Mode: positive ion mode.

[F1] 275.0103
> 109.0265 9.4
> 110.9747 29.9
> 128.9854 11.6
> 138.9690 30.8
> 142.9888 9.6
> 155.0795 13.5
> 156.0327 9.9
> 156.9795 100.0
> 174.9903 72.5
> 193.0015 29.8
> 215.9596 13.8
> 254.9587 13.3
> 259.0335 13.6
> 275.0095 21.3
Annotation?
Reads as metal adduct ion. This scan alone may not settle the call. RT 28 s.

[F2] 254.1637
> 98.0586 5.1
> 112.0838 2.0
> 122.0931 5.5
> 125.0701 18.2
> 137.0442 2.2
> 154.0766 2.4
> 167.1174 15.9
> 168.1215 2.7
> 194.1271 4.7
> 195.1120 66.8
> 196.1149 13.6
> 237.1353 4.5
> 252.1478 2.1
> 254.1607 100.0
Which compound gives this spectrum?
Likely formula C11H19N5O2 ([M+H]+, ion C11H20N5O2+). This scan alone may not settle the call. RT 32 s.
Assigned peaks: 125.0701 C6H9N2O+; 167.1174 C9H15N2O+ (loss of C2H5N3O); 194.1271 C10H16N3O+ (loss of CH4N2O); 195.1120 C10H15N2O2+ (loss of CH5N3); 254.1607 C11H20N5O2+ (precursor)
Chance of each structure for C11H19N5O2 [M+H]+: Verpacamide A, NC(N)=NCCCC1NC(=O)C2CCCN2C1=O 0.47; none of these 0.53

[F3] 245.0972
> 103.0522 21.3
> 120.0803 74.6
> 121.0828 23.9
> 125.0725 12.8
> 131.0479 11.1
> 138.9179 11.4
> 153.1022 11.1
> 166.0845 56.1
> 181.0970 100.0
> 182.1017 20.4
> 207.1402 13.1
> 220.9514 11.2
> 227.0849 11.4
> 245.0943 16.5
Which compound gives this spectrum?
The ion is C10H17N2O3S+. This scan alone may not settle the call. RT 38 s.

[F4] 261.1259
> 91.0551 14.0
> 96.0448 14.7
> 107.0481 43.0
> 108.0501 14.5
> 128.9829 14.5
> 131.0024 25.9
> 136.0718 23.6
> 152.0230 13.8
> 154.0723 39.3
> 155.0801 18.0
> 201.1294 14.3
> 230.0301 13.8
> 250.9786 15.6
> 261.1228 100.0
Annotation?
Tentatively cyclo(tyrosyl-prolyl), O=C1NC(Cc2ccc(O)cc2)C(=O)N2CCCC12 or a related isomer (C14H16N2O3, [M+H]+). Some main peaks are unassigned, so the spectrum may be mixed. RT 108 s.

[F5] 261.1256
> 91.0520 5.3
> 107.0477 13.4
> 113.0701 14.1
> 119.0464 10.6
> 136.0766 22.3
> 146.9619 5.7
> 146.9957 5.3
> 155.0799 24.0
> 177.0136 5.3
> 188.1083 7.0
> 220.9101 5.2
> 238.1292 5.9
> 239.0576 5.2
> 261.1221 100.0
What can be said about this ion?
Tentatively cyclo(tyrosyl-prolyl), O=C1NC(Cc2ccc(O)cc2)C(=O)N2CCCC12 or a related isomer (C14H16N2O3, [M+H]+). RT 110 s.

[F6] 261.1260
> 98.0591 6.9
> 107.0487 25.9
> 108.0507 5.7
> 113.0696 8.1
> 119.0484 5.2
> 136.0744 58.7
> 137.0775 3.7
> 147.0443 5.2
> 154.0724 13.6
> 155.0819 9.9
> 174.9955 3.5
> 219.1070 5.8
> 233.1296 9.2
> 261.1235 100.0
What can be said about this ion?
Likely cyclo(tyrosyl-prolyl), O=C1NC(Cc2ccc(O)cc2)C(=O)N2CCCC12 or a close isomer (C14H16N2O3, [M+H]+). RT 120 s.
Assigned peaks: 98.0591 C5H8NO+; 107.0487 C7H7O+; 113.0696 C5H9N2O+; 119.0484 C8H7O+; 136.0744 C8H10NO+; 147.0443 C9H7O2+; 154.0724 C7H10N2O2+•; 261.1235 C14H17N2O3+ (precursor)
Chance of each structure for C14H16N2O3 [M+H]+: cyclo(tyrosyl-prolyl), O=C1NC(Cc2ccc(O)cc2)C(=O)N2CCCC12 0.87; none of these 0.13

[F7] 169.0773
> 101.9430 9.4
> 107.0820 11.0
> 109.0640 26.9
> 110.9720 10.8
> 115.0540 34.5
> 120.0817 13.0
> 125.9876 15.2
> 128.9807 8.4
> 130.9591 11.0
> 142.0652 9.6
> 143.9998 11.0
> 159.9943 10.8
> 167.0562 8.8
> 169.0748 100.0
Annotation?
Ion formula probably C11H9N2+. The call may need more than this one scan. RT 181 s.

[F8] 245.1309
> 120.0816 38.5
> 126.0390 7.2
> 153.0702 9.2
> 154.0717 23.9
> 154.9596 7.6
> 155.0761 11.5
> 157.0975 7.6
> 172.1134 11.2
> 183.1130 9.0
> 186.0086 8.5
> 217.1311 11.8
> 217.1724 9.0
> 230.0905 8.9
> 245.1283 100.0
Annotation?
Ion formula probably C14H17N2O2+. RT 217 s.

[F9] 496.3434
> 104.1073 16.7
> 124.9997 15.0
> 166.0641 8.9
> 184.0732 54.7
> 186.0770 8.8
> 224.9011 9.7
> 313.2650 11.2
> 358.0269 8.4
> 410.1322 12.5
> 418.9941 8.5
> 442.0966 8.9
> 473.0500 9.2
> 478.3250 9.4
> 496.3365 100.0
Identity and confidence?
The ion is C24H51NO7P+. This scan alone may not settle the call. RT 549 s.

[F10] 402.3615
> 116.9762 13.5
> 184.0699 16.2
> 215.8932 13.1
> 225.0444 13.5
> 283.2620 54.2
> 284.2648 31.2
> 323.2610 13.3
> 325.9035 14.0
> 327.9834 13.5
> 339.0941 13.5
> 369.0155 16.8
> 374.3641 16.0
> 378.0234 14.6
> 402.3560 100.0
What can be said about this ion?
Ion formula probably C23H48NO4+. This scan alone may not settle the call. Some main peaks are unassigned, so the spectrum may be mixed. RT 573 s.

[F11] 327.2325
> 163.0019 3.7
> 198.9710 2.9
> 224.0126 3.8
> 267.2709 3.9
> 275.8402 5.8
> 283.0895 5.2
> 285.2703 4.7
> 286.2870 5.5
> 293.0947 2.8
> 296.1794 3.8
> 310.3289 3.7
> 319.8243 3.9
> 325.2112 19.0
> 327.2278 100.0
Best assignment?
Ion formula probably C20H32NaO2+. This ion alone may not settle the call. RT 589 s.

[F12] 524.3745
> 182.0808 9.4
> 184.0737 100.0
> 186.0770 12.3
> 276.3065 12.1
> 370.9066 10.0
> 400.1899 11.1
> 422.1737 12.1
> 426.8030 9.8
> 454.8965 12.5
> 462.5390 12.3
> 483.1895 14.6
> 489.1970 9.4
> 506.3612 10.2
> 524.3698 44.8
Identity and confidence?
Ion formula probably C26H55NO7P+. This scan alone may not settle the call. RT 598 s.

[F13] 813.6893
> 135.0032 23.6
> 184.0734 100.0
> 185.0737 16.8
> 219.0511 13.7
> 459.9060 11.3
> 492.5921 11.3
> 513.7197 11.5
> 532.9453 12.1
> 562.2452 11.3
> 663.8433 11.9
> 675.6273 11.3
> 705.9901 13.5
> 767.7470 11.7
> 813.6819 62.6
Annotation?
Tentatively the lipid SM 42:2;O2 (C47H93N2O6P, [M+H]+). RT 648 s.

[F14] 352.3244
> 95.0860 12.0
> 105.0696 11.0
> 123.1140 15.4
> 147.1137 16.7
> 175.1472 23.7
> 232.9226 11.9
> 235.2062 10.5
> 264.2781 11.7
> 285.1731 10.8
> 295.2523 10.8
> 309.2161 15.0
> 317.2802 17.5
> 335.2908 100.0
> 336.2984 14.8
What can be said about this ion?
Ion formula probably C22H42NO2+. This scan alone may not settle the call. Some main peaks are unassigned, so the spectrum may be mixed. RT 669 s.

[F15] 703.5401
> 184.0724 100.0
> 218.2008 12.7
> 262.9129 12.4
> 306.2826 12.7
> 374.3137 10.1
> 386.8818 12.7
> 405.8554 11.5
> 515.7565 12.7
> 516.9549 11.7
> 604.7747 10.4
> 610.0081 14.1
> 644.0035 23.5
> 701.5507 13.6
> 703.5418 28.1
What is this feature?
Tentatively the lipid PC O-30:3 (C38H72NO7P, [M+NH4]+). Some main peaks are unassigned, so the spectrum may be mixed. RT 672 s.

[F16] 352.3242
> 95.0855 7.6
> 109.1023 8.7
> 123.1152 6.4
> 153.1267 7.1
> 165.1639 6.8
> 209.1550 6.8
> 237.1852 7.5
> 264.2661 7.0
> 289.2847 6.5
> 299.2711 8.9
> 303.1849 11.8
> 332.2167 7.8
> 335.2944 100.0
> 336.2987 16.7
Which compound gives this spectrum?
Ion formula probably C22H42NO2+. This scan alone may not settle the call. RT 674 s.
Assigned peaks: 95.0855 C7H11+; 153.1267 C10H17O+; 165.1639 C12H21+; 299.2711 C22H35+ (loss of 2 H2O + NH3); 335.2944 C22H39O2+ (loss of NH3)

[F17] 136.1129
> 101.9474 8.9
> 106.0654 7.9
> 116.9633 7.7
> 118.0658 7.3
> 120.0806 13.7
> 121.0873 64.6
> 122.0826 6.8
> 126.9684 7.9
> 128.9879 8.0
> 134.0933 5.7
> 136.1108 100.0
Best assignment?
The ion is C9H14N+. This scan alone may not settle the call. RT 695 s.
Assigned peaks: 106.0654 C7H8N+ (loss of C2H6); 120.0806 C8H10N+ (loss of CH4); 121.0873 C8H11N+•; 136.1108 C9H14N+ (precursor)

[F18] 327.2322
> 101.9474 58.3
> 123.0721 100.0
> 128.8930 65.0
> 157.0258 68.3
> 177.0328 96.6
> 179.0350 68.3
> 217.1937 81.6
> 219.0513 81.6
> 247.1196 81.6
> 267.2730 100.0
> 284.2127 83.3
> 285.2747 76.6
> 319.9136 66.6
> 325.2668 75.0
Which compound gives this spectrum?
Ion formula probably C20H32NaO2+. This ion alone may not settle the call. RT 708 s.

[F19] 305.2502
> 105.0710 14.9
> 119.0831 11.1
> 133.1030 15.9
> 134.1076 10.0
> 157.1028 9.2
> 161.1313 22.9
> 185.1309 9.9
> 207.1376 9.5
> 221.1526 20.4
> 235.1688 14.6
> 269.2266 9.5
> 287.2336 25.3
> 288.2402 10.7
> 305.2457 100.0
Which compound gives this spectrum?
Ion formula probably C20H33O2+. RT 708 s.

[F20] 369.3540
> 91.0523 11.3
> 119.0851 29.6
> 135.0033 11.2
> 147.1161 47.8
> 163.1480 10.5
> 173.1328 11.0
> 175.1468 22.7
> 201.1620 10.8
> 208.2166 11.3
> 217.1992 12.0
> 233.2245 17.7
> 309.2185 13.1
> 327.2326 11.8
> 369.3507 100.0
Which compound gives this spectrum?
Ion formula probably C27H45+. This scan alone may not settle the call. RT 711 s.

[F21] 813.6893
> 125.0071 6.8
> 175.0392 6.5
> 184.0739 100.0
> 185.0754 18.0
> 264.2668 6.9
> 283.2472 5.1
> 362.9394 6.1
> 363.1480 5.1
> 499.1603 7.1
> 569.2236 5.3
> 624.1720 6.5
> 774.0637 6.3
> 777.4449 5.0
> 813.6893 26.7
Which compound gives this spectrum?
Ion formula probably C47H94N2O6P+. RT 711 s.
Assigned peaks: 175.0392 C10H7O3+; 184.0739 C12H10NO+; 264.2668 C18H34N+; 813.6893 C47H94N2O6P+ (precursor)

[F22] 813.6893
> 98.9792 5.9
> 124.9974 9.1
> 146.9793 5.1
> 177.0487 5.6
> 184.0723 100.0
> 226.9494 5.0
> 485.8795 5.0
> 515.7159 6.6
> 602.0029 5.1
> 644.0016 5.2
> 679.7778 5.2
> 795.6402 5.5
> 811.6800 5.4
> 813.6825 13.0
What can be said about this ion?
Likely formula C47H93N2O6P ([M+H]+, ion C47H94N2O6P+). RT 712 s.
Assigned peaks: 124.9974 C4HN2O3+; 184.0723 C5H15NO4P+; 813.6825 C47H94N2O6P+ (precursor)

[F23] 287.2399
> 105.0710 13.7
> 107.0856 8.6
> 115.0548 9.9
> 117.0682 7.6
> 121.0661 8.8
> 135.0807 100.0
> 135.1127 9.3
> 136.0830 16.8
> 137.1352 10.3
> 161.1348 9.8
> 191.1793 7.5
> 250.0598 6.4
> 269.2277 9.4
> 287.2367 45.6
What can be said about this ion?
Likely formula C20H30O ([M+H]+, ion C20H31O+). This scan alone may not settle the call. RT 719 s.
Assigned peaks: 107.0856 C8H11+; 135.0807 C9H11O+; 191.1793 C14H23+ (loss of C6H8O); 287.2367 C20H31O+ (precursor)

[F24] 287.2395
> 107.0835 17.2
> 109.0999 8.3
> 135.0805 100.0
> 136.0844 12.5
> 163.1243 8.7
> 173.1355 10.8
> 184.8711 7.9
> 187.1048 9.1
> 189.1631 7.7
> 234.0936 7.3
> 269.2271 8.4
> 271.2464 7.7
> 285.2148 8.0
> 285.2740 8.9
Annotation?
Likely formula C20H30O ([M+H]+, ion C20H31O+). This scan alone may not settle the call. RT 721 s.
Assigned peaks: 109.0999 C8H13+; 135.0805 C9H11O+; 189.1631 C14H21+ (loss of C6H10O)

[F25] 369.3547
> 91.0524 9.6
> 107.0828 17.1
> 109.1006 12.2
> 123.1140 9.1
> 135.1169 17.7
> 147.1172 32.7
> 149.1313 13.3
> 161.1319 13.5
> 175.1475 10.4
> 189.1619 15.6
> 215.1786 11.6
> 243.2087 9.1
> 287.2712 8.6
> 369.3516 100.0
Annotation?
Ion formula probably C27H45+. RT 724 s.
Assigned peaks: 109.1006 C8H13+; 135.1169 C10H15+; 147.1172 C11H15+; 149.1313 C11H17+; 161.1319 C12H17+; 175.1475 C13H19+; 215.1786 C16H23+; 243.2087 C18H27+; 287.2712 C21H35+ (loss of C6H10); 369.3516 C27H45+ (precursor)
Chance of each structure: Cholesterol, CC(C)CCCC(C)C1CCC2C3CC=C4CC(O)CCC4(C)C3CCC12C as [M+H-H2O]+ 0.10; CC(C)CCCC(C)C1CCC2C3C=CC4=CCCCC4(C)C3CCC12C as [M+H]+ 0.05; none of these 0.85

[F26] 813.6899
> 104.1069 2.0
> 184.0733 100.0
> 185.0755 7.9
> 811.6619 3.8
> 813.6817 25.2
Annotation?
Tentatively the lipid SM 42:2;O2 (C47H93N2O6P, [M+H]+). This scan alone may not settle the call. RT 742 s.
Assigned peaks: 184.0733 C5H15NO4P+; 813.6817 C47H94N2O6P+ (precursor)

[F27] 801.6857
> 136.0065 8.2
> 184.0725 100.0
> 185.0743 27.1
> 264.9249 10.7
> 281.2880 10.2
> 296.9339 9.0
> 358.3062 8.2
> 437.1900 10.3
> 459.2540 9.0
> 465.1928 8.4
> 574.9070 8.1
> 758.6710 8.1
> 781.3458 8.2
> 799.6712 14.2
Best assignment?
Likely the lipid SM 41:1;O2 (C46H93N2O6P, [M+H]+). RT 754 s.
Assigned peaks: 184.0725 C5H15NO4P+

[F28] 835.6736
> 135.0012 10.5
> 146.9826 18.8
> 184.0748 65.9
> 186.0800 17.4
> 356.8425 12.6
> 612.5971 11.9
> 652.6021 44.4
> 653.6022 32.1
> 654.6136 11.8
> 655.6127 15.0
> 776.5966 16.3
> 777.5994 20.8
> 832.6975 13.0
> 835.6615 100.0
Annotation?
The ion is C47H93N2NaO6P+. This ion alone may not settle the call. RT 764 s.

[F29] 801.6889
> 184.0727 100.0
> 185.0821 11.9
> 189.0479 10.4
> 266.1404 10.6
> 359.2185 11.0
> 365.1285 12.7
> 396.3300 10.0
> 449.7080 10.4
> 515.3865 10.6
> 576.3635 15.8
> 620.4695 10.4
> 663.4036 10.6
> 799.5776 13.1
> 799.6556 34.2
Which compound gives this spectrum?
Tentatively the lipid SM 41:1;O2 (C46H93N2O6P, [M+H]+). RT 784 s.

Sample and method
Sample origin: Actinomyces naeslundii
Mass spectrometer: maXis
Material: bacterial culture extract
Medium: SHI medium
Time: 5 h
Project: Actinomyces naeslundi oral isolate
Repository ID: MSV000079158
